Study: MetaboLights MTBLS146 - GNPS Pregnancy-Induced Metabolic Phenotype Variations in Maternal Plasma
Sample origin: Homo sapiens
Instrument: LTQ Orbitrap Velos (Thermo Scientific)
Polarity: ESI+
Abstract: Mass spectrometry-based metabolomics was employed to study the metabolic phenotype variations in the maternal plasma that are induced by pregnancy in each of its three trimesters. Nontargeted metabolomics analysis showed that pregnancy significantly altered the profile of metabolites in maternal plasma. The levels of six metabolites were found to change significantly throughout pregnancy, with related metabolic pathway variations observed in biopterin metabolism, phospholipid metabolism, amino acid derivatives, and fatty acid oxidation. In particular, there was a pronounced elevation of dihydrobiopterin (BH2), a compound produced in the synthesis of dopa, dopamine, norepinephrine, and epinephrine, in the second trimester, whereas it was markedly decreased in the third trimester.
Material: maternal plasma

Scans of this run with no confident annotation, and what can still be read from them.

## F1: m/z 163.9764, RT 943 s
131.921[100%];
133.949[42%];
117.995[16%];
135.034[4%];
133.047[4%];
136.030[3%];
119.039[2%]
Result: Reads as inorganic or metal-containing ion. This scan alone may not settle the call. (p = 0.69)

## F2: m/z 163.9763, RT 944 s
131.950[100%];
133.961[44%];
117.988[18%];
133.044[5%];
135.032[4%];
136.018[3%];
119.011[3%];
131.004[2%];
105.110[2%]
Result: Reads as inorganic or metal-containing ion. This scan alone may not settle the call. (p = 0.78)

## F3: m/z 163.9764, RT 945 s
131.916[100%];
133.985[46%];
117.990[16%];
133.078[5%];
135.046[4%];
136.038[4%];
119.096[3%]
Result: Reads as inorganic or metal-containing ion. (p = 0.80)
